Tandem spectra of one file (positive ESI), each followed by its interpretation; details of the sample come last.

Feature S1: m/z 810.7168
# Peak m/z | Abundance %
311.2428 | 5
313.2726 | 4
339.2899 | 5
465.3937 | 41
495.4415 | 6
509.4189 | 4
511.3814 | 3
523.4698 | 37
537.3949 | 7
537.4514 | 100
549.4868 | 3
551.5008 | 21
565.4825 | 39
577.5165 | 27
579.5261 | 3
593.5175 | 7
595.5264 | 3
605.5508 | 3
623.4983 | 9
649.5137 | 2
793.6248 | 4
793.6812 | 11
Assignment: Tentative composition C49H96NO7+. RT = 9.1 min.
Peaks:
313.2726 = C19H37O3+
339.2899 = C21H39O3+
465.3937 = C29H53O4+
495.4415 = C31H59O4+
509.4189 = C31H57O5+
523.4698 = C33H63O4+
537.4514 = C33H61O5+
551.5008 = C35H67O4+
565.4825 = C35H65O5+
577.5165 = C37H69O4+
593.5175 = C37H69O5+

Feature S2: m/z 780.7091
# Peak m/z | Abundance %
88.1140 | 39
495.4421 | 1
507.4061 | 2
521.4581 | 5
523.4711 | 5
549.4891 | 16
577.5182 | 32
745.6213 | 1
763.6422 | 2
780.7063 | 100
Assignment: The ion is C48H94NO6+. Likely class: Glycerolipids. RT = 9.1 min.
Peaks:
521.4581 = C33H61O4+
523.4711 = C33H63O4+
549.4891 = C35H65O4+
577.5182 = C37H69O4+
780.7063 = C48H94NO6+ precursor

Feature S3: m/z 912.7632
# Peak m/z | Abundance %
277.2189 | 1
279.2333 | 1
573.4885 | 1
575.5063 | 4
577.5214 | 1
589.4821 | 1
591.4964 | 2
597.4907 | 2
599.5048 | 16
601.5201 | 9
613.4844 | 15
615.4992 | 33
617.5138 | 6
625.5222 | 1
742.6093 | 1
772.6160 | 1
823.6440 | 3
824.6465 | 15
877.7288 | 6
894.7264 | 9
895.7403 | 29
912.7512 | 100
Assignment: Tentative composition C57H102NO7+. RT = 9.1 min.
Peaks:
277.2189 = C18H29O2+
575.5063 = C37H67O4+
591.4964 = C37H67O5+
597.4907 = C39H65O4+
599.5048 = C39H67O4+
601.5201 = C39H69O4+
613.4844 = C39H65O5+
615.4992 = C39H67O5+
617.5138 = C39H69O5+
877.7288 = C57H97O6+
895.7403 = C57H99O7+

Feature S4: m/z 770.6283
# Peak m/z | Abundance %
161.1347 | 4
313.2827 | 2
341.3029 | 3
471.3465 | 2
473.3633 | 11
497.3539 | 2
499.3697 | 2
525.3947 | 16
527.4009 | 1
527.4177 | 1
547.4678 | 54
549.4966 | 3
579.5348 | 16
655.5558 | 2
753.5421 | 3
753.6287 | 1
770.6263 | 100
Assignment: Tentative composition C48H84NO6+. RT = 9.0 min

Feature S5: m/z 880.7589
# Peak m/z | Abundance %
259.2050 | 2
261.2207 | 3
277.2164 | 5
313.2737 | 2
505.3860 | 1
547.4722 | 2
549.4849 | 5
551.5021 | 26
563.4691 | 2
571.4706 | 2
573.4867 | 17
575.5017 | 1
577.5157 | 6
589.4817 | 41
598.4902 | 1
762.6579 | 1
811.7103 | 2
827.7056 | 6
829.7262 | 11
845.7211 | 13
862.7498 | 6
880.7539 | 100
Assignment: The ion is C53H102NO8+. RT = 9.1 min

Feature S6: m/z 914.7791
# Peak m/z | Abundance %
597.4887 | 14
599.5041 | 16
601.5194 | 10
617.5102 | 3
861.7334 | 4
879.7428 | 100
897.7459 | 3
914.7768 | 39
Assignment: Tentative composition C57H104NO7+. RT = 9.0 min.
Peaks:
597.4887 = C39H65O4+
599.5041 = C39H67O4+
601.5194 = C39H69O4+
879.7428 = C57H99O6+
914.7768 = C57H104NO7+ precursor

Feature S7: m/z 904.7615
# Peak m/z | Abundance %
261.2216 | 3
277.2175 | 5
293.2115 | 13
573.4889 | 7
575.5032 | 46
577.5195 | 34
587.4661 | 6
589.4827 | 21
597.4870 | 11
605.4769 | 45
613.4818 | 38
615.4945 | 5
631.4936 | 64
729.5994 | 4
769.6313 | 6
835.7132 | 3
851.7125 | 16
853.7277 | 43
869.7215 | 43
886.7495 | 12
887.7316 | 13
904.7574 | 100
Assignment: Tentative composition C55H102NO8+. RT = 8.9 min.
Peaks:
261.2216 = C18H29O+
277.2175 = C18H29O2+
293.2115 = C18H29O3+
573.4889 = C37H65O4+
575.5032 = C37H67O4+
577.5195 = C37H69O4+
587.4661 = C37H63O5+
589.4827 = C37H65O5+
605.4769 = C37H65O6+
615.4945 = C39H67O5+
631.4936 = C39H67O6+
729.5994 = C46H81O6+
851.7125 = C55H95O6+
869.7215 = C55H97O7+
886.7495 = C55H100NO7+
887.7316 = C55H99O8+
904.7574 = C55H102NO8+ precursor

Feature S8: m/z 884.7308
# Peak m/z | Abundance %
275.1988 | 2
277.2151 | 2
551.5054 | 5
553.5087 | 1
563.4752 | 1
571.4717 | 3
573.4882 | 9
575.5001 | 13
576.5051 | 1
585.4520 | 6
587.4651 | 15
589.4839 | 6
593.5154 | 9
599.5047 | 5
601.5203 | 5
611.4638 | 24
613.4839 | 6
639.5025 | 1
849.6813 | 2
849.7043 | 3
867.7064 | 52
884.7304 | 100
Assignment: Likely formula C55H94O7 ([M+NH4]+, ion C55H98NO7+). Likely class: Glycerolipids. RT = 9.0 min.
Peaks:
275.1988 = C18H27O2+
551.5054 = C35H67O4+
571.4717 = C37H63O4+
573.4882 = C37H65O4+
575.5001 = C37H67O4+
585.4520 = C37H61O5+
587.4651 = C37H63O5+
589.4839 = C37H65O5+
593.5154 = C37H69O5+
599.5047 = C39H67O4+
601.5203 = C39H69O4+
611.4638 = C39H63O5+
613.4839 = C39H65O5+
849.7043 = C55H93O6+
867.7064 = C55H95O7+
884.7304 = C55H98NO7+ precursor

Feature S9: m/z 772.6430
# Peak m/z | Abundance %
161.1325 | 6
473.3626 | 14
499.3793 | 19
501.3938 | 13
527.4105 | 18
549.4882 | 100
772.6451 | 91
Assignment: Tentative composition C48H86NO6+. RT = 9.2 min.
Peaks:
161.1325 = C12H17+
473.3626 = C30H49O4+
499.3793 = C32H51O4+
501.3938 = C32H53O4+
527.4105 = C34H55O4+
549.4882 = C35H65O4+
772.6451 = C48H86NO6+ precursor

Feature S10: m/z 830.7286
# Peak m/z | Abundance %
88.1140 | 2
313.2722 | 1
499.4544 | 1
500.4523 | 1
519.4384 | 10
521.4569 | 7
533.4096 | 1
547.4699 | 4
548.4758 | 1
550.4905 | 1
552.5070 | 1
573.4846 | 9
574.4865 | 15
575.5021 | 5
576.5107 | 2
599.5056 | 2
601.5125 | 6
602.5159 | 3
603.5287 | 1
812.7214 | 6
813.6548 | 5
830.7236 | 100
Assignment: Tentative composition C52H96NO6+. Likely class: Glycerolipids. RT = 9.1 min.
Peaks:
313.2722 = C19H37O3+
499.4544 = C34H59O2+
519.4384 = C33H59O4+
521.4569 = C33H61O4+
547.4699 = C35H63O4+
573.4846 = C37H65O4+
574.4865 = C36H64NO4+
575.5021 = C37H67O4+
599.5056 = C39H67O4+
602.5159 = C38H68NO4+
830.7236 = C52H96NO6+ precursor

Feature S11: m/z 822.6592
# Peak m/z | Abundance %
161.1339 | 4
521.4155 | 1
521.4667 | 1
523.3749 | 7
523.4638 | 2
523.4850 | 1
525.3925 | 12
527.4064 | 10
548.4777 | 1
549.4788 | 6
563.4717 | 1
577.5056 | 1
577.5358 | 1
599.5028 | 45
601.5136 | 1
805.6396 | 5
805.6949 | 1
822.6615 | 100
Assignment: Likely formula C52H84O6 ([M+NH4]+, ion C52H88NO6+). Likely class: Glycerolipids. RT = 9.1 min.
Peaks:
161.1339 = C12H17+
523.3749 = C34H51O4+
525.3925 = C34H53O4+
527.4064 = C34H55O4+
599.5028 = C39H67O4+
805.6396 = C52H85O6+
822.6615 = C52H88NO6+ precursor

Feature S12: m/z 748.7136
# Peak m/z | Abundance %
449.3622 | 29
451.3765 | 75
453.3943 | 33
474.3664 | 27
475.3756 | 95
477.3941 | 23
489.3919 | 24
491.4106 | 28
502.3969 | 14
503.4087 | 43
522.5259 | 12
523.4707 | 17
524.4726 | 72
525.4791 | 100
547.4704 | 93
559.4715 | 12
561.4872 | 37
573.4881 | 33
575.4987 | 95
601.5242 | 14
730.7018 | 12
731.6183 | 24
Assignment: Losses from the precursor: H2O to 730.7018. RT = 9.1 min

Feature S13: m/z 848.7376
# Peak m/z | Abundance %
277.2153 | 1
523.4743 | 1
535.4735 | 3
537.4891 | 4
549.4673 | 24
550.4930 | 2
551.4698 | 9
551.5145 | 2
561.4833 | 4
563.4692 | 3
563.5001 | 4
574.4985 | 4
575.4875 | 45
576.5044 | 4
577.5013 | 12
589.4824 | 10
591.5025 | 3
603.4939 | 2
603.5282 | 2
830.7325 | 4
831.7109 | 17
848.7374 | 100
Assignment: Tentative composition C52H98NO7+. RT = 9.1 min.
Peaks:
535.4735 = C34H63O4+
537.4891 = C34H65O4+
551.4698 = C34H63O5+
563.4692 = C35H63O5+
563.5001 = C36H67O4+
575.4875 = C33H67O7+
576.5044 = C36H66NO4+
577.5013 = C33H69O7+
589.4824 = C37H65O5+
591.5025 = C37H67O5+
831.7109 = C52H95O7+
848.7374 = C52H98NO7+ precursor

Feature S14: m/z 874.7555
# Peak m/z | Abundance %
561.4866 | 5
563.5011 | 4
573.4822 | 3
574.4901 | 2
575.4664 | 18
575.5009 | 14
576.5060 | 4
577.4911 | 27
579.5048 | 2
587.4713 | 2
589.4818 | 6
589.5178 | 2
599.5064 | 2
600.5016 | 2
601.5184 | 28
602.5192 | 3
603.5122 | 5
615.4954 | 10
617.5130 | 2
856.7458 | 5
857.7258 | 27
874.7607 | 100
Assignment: Losses from the precursor: NH3 to 857.7258, H2O to 856.7458. RT = 9.1 min

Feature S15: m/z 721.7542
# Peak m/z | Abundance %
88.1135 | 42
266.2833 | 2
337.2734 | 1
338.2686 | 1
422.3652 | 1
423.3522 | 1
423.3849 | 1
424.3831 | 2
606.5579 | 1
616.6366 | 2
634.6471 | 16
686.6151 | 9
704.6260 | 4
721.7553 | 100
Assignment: Formula candidates: C47H97N2O2+ (44% of fragment height). Small ions: 88.1135 C5H14N+. RT = 9.0 min

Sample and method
Sample: run type: pooled QC; method: positive ion mode
Data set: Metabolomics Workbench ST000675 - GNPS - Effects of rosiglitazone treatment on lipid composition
Tags: Metabolomics Workbench, ST000675, MS analysis
Repository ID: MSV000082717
